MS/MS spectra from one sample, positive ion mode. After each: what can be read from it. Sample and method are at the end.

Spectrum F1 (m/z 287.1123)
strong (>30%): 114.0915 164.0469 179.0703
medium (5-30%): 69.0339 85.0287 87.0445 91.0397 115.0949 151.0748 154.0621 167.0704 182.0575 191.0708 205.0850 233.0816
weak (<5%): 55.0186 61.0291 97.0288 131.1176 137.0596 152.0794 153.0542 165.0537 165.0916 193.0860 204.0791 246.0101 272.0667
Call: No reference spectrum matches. No confident formula. Fragments with one fitting formula: 114.0915 C6H12NO+, 91.0397 C3H7O3+, 87.0445 C4H7O2+, 85.0287 C4H5O2+, 69.0339 C4H5O+. RT 1.3 min.

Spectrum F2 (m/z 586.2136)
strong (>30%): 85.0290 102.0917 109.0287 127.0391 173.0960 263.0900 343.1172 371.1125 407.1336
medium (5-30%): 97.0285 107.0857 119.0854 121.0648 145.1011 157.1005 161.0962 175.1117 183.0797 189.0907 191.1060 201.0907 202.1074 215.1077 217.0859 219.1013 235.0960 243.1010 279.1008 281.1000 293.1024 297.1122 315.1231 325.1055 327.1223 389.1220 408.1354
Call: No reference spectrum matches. No confident formula. Fragments with one fitting formula: 145.1011 C11H13+, 127.0391 C6H7O3+, 121.0648 C8H9O+, 119.0854 C9H11+, 109.0287 C6H5O2+, 107.0857 C8H11+, 102.0917 C5H12NO+, 97.0285 C5H5O2+, 85.0290 C4H5O2+. RT 1.4 min.

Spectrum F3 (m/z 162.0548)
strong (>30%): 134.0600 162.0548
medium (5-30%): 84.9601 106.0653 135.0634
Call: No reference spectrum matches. No confident formula. Fragments with one fitting formula: 106.0653 C7H8N+. RT 1.3 min.

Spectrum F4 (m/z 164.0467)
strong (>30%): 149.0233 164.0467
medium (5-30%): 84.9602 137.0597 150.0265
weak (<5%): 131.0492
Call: Likely calcium adduct ion: CaC3H12N2O3+. RT 1.3 min.

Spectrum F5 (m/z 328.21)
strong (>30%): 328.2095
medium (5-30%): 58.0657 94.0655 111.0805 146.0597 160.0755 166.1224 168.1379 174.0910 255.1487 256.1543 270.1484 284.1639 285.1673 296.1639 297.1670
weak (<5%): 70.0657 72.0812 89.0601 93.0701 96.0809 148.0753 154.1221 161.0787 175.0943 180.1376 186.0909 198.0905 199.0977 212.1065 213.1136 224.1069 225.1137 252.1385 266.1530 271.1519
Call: C20H27N2O2+; most likely C20H26N2O2 as [M+H]+. No structure assigned. What was isolated is the M+1 isotope of that ion. RT 1.2 min.

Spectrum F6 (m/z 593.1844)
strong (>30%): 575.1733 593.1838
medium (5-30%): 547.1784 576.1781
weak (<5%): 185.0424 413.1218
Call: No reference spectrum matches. No confident formula. RT 1.3 min.

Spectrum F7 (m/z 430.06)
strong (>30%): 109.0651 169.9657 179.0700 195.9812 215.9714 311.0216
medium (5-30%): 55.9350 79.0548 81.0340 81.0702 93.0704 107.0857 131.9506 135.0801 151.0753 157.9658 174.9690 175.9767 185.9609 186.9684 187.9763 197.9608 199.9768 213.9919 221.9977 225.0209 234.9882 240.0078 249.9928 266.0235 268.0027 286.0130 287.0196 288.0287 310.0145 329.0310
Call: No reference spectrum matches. No confident formula. Fragments with one fitting formula: 109.0651 C7H9O+, 107.0857 C8H11+, 93.0704 C7H9+, 81.0702 C6H9+, 81.0340 C5H5O+, 79.0548 C6H7+. RT 1.2 min.

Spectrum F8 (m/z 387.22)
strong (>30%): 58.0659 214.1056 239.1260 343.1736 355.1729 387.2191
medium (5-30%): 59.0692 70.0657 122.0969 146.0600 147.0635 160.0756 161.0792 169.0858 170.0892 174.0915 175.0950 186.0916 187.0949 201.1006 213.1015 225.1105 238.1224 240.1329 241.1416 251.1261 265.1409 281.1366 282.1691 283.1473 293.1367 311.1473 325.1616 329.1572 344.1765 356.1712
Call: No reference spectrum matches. No confident formula. Fragments with one fitting formula: 122.0969 C8H12N+, 70.0657 C4H8N+. RT 1.3 min.

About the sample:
Organism: Euphorbiaceae
MS platform: Q-Exactive Plus
Preparation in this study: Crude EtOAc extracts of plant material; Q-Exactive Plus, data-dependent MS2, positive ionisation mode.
Sample metadata: material: plant crude extract; extract: ethyl acetate; method: Q-Exactive Plus, ddMS2, positive mode; setting: New Caledonia
Title: New Caledonian Euphorbiaceae part1
Tags: euphorbiaceae, new-caledonia
